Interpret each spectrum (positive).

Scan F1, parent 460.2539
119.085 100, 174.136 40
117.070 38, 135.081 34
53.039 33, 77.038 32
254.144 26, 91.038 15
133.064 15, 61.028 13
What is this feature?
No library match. No formula scored well. Small ions: 135.081 C9H11O+, 119.085 C9H11+, 117.070 C9H9+, 91.038 C3H7O3+, 77.038 C6H5+, 61.028 C2H5O2+, 53.039 C4H5+.

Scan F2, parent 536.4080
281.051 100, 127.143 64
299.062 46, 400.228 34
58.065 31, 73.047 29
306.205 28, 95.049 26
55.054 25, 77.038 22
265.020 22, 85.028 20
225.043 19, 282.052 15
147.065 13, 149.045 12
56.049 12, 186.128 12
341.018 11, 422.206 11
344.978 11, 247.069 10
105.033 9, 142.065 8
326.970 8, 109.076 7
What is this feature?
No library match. No formula scored well. Small ions: 147.065 C6H11O4+, 142.065 C10H8N+, 109.076 C6H9N2+, 85.028 C4H5O2+, 77.038 C6H5+, 58.065 C3H8N+, 56.049 C3H6N+, 55.054 C4H7+.

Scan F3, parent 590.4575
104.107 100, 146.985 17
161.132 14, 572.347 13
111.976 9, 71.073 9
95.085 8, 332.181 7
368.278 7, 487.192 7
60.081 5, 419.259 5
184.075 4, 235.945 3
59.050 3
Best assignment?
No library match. Tentative formulas, best first: C39H60NO3+ 0.32. Small ions: 161.132 C12H17+, 104.107 C5H14NO+, 95.085 C7H11+, 60.081 C3H10N+. Often a marker: 104.107 (choline); isomers are possible.

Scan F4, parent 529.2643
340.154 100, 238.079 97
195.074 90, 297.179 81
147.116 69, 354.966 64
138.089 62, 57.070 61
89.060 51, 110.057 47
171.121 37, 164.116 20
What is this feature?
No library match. No formula scored well. Small ions: 147.116 C11H15+, 89.060 C4H9O2+, 57.070 C4H9+. Often a marker: 89.060 (polyethylene glycol unit); isomers are possible.

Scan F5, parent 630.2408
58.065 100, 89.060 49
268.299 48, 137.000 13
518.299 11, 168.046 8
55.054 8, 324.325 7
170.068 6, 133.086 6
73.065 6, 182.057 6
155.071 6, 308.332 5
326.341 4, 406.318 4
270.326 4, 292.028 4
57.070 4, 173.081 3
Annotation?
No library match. No formula scored well. Small ions: 133.086 C6H13O3+, 89.060 C4H9O2+, 73.065 C4H9O+, 58.065 C3H8N+, 55.054 C4H7+. Often a marker: 89.060 (polyethylene glycol unit); isomers are possible.

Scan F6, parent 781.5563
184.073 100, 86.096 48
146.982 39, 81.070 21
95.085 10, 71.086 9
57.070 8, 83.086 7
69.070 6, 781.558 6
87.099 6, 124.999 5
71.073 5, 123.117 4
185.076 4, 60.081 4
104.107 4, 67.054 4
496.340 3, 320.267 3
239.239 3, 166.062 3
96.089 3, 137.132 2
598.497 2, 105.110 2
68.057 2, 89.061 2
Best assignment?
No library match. No formula scored well. Small ions: 95.085 C7H11+, 86.096 C5H12N+, 83.086 C6H11+, 81.070 C6H9+, 71.086 C5H11+, 69.070 C5H9+, 57.070 C4H9+.

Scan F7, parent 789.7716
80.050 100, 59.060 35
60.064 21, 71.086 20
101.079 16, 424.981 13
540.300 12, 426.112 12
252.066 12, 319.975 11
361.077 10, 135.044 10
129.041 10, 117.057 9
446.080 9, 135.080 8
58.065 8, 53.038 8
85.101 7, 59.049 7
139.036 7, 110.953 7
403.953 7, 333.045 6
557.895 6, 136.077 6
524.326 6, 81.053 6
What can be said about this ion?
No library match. No formula scored well. Small ions: 135.080 C9H11O+, 85.101 C6H13+, 80.050 C5H6N+, 71.086 C5H11+, 59.060 C2H7N2+, 59.049 C3H7O+, 58.065 C3H8N+, 53.038 C4H5+.

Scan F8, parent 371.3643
89.060 100, 282.280 71 C18H36NO+ (C4H11NO lost)
90.092 69 C4H12NO+, 133.086 43
91.058 19, 325.200 11
103.040 9
Annotation?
Tentative composition C22H47N2O2+.

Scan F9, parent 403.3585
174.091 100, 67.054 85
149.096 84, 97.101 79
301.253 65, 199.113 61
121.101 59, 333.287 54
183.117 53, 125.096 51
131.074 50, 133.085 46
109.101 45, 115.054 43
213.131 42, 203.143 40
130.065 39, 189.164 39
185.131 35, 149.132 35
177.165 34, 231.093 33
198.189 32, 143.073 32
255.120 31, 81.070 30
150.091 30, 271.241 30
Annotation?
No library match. No formula scored well. Small ions: 150.091 C9H12NO+, 149.132 C11H17+, 130.065 C9H8N+, 125.096 C8H13O+, 121.101 C9H13+, 115.054 C9H7+, 109.101 C8H13+, 97.101 C7H13+, 81.070 C6H9+, 67.054 C5H7+. Often a marker: 130.065 (indole methylene); isomers are possible.

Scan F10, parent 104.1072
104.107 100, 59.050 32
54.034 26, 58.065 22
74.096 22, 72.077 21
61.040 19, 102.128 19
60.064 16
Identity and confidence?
The ion is C5H14NO+.

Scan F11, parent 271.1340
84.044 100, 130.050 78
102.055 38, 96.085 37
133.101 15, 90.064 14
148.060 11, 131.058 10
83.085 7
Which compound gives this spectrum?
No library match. No formula scored well. Small ions: 133.101 C10H13+, 83.085 C6H11+.

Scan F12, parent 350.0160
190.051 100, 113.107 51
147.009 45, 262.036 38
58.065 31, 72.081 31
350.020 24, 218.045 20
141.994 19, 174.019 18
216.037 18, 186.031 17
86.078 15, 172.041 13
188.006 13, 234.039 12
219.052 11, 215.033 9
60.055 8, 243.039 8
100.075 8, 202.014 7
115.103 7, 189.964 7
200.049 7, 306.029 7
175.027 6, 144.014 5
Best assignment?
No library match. No formula scored well. Small ions: 113.107 C6H13N2+, 72.081 C4H10N+, 58.065 C3H8N+.

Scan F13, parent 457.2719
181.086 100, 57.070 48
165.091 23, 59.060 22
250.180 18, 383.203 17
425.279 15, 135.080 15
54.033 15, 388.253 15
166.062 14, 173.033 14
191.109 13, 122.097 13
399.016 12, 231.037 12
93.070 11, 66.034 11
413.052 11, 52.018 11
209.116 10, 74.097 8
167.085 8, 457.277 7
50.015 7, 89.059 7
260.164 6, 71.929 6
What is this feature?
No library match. Tentative formulas, best first: C26H37N2O5+ 0.09. Small ions: 165.091 C10H13O2+, 135.080 C9H11O+, 122.097 C8H12N+, 93.070 C7H9+, 89.059 C4H9O2+, 74.097 C4H12N+, 66.034 C4H4N+, 59.060 C2H7N2+, 57.070 C4H9+, 54.033 C3H4N+, 52.018 C3H2N+.

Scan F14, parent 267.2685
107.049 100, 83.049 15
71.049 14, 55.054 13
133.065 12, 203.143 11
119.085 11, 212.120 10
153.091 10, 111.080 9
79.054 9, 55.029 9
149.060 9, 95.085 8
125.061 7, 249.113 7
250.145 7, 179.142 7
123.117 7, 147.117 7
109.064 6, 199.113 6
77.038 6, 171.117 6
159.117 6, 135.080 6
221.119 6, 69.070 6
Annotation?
Tentative composition C18H35O+.

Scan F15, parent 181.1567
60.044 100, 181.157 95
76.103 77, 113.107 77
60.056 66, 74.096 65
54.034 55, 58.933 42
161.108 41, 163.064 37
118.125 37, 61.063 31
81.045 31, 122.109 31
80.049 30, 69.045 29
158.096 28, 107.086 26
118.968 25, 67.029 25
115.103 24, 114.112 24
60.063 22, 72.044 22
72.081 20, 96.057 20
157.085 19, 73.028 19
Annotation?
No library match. No formula scored well. Small ions: 113.107 C6H13N2+, 107.086 C8H11+.

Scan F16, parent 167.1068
119.086 100 C9H11+ (CH4O2 lost), 149.096 98 C10H13O+ (H2O lost)
107.085 84 C8H11+ (C2H4O2 lost), 133.065 81 C9H9O+ (CH6O lost)
167.107 76 precursor, 93.070 68 C7H9+ (C3H6O2 lost)
139.112 68 C9H15O+ (CO lost), 69.033 58 C4H5O+ (C6H10O lost)
71.049 42 C4H7O+ (C6H8O lost), 125.071 41
59.060 38, 83.013 30 C4H3O2+ (C6H12 lost)
113.012 26, 95.946 26
123.117 24 C9H15+ (CO2 lost), 165.091 24
55.018 24 C3H3O+, 81.070 24 C6H9+ (C4H6O2 lost)
105.070 22 C8H9+ (C2H6O2 lost), 125.097 22 C8H13O+ (C2H2O lost)
149.133 21, 67.054 16 C5H7+
68.935 14, 95.086 13 C7H11+ (C3H4O2 lost)
129.134 13, 54.034 11
93.121 9, 123.044 8 C7H7O2+ (C3H8 lost)
Which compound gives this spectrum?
Likely formula C10H14O2 ([M+H]+, ion C10H15O2+).
Candidates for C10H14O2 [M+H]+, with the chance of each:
- Perillic acid, C=C(C)C1CC=C(C(=O)O)CC1 (17%)
- Idramantone, O=C1C2CC3CC1CC(O)(C3)C2 (6%)
- Camphorquinone, CC12CCC(C(=O)C1=O)C2(C)C (4%)
- other (73%)

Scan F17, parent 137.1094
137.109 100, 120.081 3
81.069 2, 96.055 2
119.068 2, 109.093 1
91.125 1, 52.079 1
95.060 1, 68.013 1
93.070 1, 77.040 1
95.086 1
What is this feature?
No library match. No formula scored well. Small ions: 120.081 C8H10N+, 95.086 C7H11+. Often a marker: 120.081 (phenylalanine immonium); isomers are possible.

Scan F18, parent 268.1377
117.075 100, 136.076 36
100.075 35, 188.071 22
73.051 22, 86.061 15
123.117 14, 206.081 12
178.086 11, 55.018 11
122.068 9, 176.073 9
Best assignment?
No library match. No formula scored well. Small ions: 136.076 C8H10NO+, 123.117 C9H15+, 86.061 C4H8NO+, 55.018 C3H3O+. Often a marker: 136.076 (tyrosine immonium); isomers are possible.

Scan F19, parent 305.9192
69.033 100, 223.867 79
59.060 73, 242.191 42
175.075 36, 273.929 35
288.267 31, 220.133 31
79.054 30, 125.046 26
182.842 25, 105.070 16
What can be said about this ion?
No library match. No formula scored well. Small ions: 105.070 C8H9+, 79.054 C6H7+, 69.033 C4H5O+, 59.060 C2H7N2+.
